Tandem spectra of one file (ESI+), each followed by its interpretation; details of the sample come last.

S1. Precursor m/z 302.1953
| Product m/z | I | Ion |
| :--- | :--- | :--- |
| 256.191 | 1.000 | C14H26NO3+ (loss of CH2O2) |
| 86.096 | 0.719 | C5H12N+ |
| 302.198 | 0.406 | precursor |
| 238.180 | 0.388 | C14H24NO2+ (loss of CH2O2 + H2O) |
| 132.102 | 0.242 | C6H14NO2+ |
| 143.118 | 0.122 |  |
| 189.123 | 0.116 |  |
| 171.113 | 0.095 |  |
| 72.081 | 0.053 | C4H10N+ |
| 220.171 | 0.035 |  |
| 70.065 | 0.034 |  |
| 252.086 | 0.034 |  |
Result: C15H28NO5+; most likely C15H27NO5 as [M+H]+. No structure assigned. A better scan would help confirm this. It comes off at 166 s.

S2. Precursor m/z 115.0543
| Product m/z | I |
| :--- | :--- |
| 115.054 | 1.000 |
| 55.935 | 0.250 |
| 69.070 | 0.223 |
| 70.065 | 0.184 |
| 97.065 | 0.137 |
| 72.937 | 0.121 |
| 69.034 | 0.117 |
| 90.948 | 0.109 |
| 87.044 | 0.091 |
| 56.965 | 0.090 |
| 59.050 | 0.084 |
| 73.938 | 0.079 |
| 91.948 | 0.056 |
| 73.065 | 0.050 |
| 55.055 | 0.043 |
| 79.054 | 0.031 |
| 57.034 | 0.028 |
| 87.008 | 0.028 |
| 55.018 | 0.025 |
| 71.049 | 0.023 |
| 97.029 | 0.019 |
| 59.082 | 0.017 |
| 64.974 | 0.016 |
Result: Likely inorganic or metal-containing ion. A better scan would help confirm this. It comes off at 159 s.

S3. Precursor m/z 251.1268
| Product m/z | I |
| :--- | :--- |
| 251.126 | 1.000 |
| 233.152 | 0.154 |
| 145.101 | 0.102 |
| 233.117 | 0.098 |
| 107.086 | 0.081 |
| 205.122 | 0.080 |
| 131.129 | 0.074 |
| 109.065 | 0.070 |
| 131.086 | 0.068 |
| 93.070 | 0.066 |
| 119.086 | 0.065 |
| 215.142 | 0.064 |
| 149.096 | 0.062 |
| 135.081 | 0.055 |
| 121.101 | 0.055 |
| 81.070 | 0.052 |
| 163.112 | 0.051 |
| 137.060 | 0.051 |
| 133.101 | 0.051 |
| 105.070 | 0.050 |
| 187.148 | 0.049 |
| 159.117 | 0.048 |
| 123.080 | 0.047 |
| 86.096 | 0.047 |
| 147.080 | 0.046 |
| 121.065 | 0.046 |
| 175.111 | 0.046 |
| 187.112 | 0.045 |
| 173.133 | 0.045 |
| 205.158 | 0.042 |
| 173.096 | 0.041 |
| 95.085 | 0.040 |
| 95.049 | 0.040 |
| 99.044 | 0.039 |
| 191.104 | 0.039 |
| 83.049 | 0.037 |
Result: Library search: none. No formula scored well. Neutral losses: H2O to 233.117, CH2O2 to 205.122, C5H8O4 to 119.086, C6H10O4 to 105.070. Low-mass fragments fit 173.133 C13H17+, 163.112 C11H15O+, 149.096 C10H13O+, 135.081 C9H11O+, 131.129 C5H15N4+, 123.080 C8H11O+, 121.065 C8H9O+, 119.086 C9H11+, 109.065 C7H9O+, 107.086 C8H11+, 105.070 C8H9+, 99.044 C5H7O2+, 95.085 C7H11+, 95.049 C6H7O+, 93.070 C7H9+, 86.096 C5H12N+, 83.049 C5H7O+, 81.070 C6H9+. Possible markers: 86.096 (leucine or isoleucine immonium). It comes off at 155 s.

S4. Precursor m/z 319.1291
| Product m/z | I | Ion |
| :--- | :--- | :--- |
| 190.050 | 1.000 | C10H8NO3+ |
| 228.102 | 0.885 | C14H14NO2+ (loss of C2H5NO3) |
| 172.039 | 0.210 | C10H6NO2+ |
| 319.127 | 0.068 | precursor |
| 74.024 | 0.035 |  |
Result: C16H19N2O5+; most likely C16H18N2O5 as [M+H]+. No structure assigned. A better scan would help confirm this. It comes off at 163 s.

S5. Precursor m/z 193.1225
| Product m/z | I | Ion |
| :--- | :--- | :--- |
| 133.101 | 1.000 |  |
| 193.122 | 0.872 | precursor |
| 147.117 | 0.397 |  |
| 119.086 | 0.395 | C9H11+ (loss of C3H6O2) |
| 175.112 | 0.390 | C12H15O+ (loss of H2O) |
| 135.080 | 0.384 | C9H11O+ (loss of C3H6O) |
| 147.080 | 0.377 | C10H11O+ (loss of C2H6O) |
| 105.070 | 0.318 | C8H9+ (loss of C4H8O2) |
| 151.112 | 0.256 | C10H15O+ (loss of C2H2O) |
| 91.054 | 0.211 | C7H7+ |
| 93.070 | 0.210 | C7H9+ |
| 107.086 | 0.191 | C8H11+ (loss of C4H6O2) |
| 175.075 | 0.151 |  |
| 123.080 | 0.137 | C8H11O+ (loss of C4H6O) |
| 165.091 | 0.132 | C10H13O2+ (loss of C2H4) |
| 95.049 | 0.127 | C6H7O+ (loss of C6H10O) |
| 109.065 | 0.124 | C7H9O+ (loss of C5H8O) |
| 149.096 | 0.117 | C10H13O+ (loss of C2H4O) |
| 165.128 | 0.107 | C11H17O+ (loss of CO) |
| 151.075 | 0.104 | C9H11O2+ (loss of C3H6) |
| 133.065 | 0.103 | C9H9O+ (loss of C3H8O) |
| 81.070 | 0.096 | C6H9+ |
| 131.086 | 0.095 |  |
| 157.101 | 0.093 | C12H13+ (loss of 2 H2O) |
| 79.054 | 0.081 | C6H7+ |
| 95.085 | 0.077 | C7H11+ (loss of C5H6O2) |
| 137.096 | 0.073 | C9H13O+ (loss of C3H4O) |
| 121.101 | 0.073 |  |
| 109.101 | 0.069 | C8H13+ (loss of C4H4O2) |
| 165.055 | 0.066 |  |
| 129.070 | 0.064 | C10H9+ (loss of C2H8O2) |
| 137.060 | 0.064 | C8H9O2+ (loss of C4H8) |
| 121.065 | 0.062 | C8H9O+ (loss of C4H8O) |
| 67.055 | 0.057 | C5H7+ |
| 99.044 | 0.052 | C5H7O2+ (loss of C7H10) |
| 97.065 | 0.052 | C6H9O+ (loss of C6H8O) |
Result: Likely Jasmonic acid, CCC=CCC1C(=O)CCC1CC(=O)O or a close isomer (C12H18O3, [M+H-H2O]+). It comes off at 158 s.
Candidates for C12H18O3 [M+H-H2O]+, with the chance of each: 0.22 Jasmonic acid, CCC=CCC1C(=O)CCC1CC(=O)O; 0.78 other

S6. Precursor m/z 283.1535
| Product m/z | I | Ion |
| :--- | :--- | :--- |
| 95.049 | 1.000 | C6H7O+ |
| 265.138 | 0.872 |  |
| 247.143 | 0.635 |  |
| 99.044 | 0.610 | C5H7O2+ |
| 165.091 | 0.586 | C10H13O2+ |
| 237.162 | 0.487 |  |
| 123.080 | 0.431 | C8H11O+ |
| 139.075 | 0.415 | C8H11O2+ |
| 109.065 | 0.411 | C7H9O+ |
| 265.191 | 0.411 |  |
| 153.091 | 0.397 | C9H13O2+ |
| 205.122 | 0.383 | C13H17O2+ (loss of C2H6O3) |
| 225.112 | 0.357 | C12H17O4+ (loss of C3H6O) |
| 135.080 | 0.351 | C9H11O+ |
| 95.086 | 0.348 | C7H11+ |
| 183.102 | 0.345 | C10H15O3+ |
| 81.070 | 0.335 | C6H9+ |
| 163.112 | 0.330 | C11H15O+ |
| 229.123 | 0.328 | C15H17O2+ (loss of 3 H2O) |
| 71.049 | 0.326 | C4H7O+ |
| 97.065 | 0.325 | C6H9O+ |
| 149.096 | 0.321 | C10H13O+ |
| 107.086 | 0.314 | C8H11+ |
| 111.080 | 0.311 | C7H11O+ |
| 93.070 | 0.293 | C7H9+ |
| 159.117 | 0.281 |  |
| 119.086 | 0.266 | C9H11+ |
| 207.102 | 0.266 | C12H15O3+ (loss of C3H8O2) |
| 147.080 | 0.262 | C10H11O+ |
| 85.065 | 0.258 | C5H9O+ |
| 137.096 | 0.255 | C9H13O+ |
| 109.101 | 0.254 | C8H13+ |
| 145.101 | 0.251 |  |
| 133.101 | 0.250 |  |
| 219.136 | 0.248 |  |
| 121.101 | 0.241 |  |
Result: C15H23O5+; most likely C15H22O5 as [M+H]+. No structure assigned. It comes off at 166 s.
Candidates for C15H22O5 [M+H]+, with the chance of each: 0.28 artemisinin, CC1CCC2C(C)C(=O)OC3OC4(C)CCC1C32OO4; 0.07 CCC1C(=O)OC2OC3(C)CCC4CCCC1C42OO3; 0.06 CC1COC2OC3(C)CCC4C(C)C(=O)CC1C24OO3; 0.06 CC1CCC2CC(=O)OC3(C)OC4(C)CCC1C23OO4; 0.05 CC12CC3OC4CCC(=O)OC4CC3OC1CCCO2; 0.48 other

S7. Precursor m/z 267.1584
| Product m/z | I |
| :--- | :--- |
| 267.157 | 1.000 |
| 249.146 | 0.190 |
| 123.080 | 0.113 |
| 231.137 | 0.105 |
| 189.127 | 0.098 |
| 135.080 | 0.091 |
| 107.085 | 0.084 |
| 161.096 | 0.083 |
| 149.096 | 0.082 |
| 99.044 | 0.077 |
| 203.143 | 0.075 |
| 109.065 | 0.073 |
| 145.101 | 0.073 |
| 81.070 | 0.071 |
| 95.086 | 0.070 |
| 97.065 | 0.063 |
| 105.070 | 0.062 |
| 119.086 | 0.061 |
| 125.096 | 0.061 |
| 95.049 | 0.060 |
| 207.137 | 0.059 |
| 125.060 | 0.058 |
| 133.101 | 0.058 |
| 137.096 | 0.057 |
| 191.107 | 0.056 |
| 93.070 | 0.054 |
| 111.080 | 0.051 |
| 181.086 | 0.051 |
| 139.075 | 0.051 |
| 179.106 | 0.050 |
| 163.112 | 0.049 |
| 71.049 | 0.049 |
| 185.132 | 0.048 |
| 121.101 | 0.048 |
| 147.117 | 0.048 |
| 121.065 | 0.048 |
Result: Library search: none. No formula scored well. Neutral losses: 2 H2O to 231.137, C2H4O2 to 207.137, CH2O2 + H2O to 203.143. Low-mass fragments fit 163.112 C11H15O+, 149.096 C10H13O+, 137.096 C9H13O+, 135.080 C9H11O+, 125.096 C8H13O+, 125.060 C7H9O2+, 123.080 C8H11O+, 121.065 C8H9O+, 119.086 C9H11+, 111.080 C7H11O+, 109.065 C7H9O+, 107.085 C8H11+, 105.070 C8H9+, 99.044 C5H7O2+, 97.065 C6H9O+, 95.086 C7H11+, 95.049 C6H7O+, 93.070 C7H9+, 81.070 C6H9+, 71.049 C4H7O+. It comes off at 164 s.

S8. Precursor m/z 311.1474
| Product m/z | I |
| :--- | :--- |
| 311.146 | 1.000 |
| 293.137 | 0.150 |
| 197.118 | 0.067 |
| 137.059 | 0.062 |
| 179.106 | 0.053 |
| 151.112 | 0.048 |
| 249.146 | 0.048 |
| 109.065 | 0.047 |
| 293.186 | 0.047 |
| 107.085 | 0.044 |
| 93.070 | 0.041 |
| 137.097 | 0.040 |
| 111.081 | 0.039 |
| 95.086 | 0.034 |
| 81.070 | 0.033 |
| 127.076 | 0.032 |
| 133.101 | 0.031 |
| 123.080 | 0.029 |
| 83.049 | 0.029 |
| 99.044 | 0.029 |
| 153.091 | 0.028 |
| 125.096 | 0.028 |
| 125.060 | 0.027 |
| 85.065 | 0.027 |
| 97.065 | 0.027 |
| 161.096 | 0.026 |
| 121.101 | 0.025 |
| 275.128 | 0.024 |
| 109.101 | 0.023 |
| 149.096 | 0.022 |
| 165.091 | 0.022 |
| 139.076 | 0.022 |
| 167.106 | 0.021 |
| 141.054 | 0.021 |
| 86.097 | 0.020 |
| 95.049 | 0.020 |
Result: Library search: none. No formula scored well. Neutral losses: H2O to 293.137. Low-mass fragments fit 165.091 C10H13O2+, 153.091 C9H13O2+, 151.112 C10H15O+, 149.096 C10H13O+, 141.054 C7H9O3+, 139.076 C8H11O2+, 127.076 C7H11O2+, 125.096 C8H13O+, 125.060 C7H9O2+, 123.080 C8H11O+, 111.081 C7H11O+, 109.101 C8H13+, 109.065 C7H9O+, 107.085 C8H11+, 99.044 C5H7O2+, 97.065 C6H9O+, 95.086 C7H11+, 95.049 C6H7O+, 93.070 C7H9+, 86.097 C5H12N+, 85.065 C5H9O+, 83.049 C5H7O+, 81.070 C6H9+. It comes off at 167 s.

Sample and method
Source given for the study: environmental samples
Acquired on: Q Exactive
Run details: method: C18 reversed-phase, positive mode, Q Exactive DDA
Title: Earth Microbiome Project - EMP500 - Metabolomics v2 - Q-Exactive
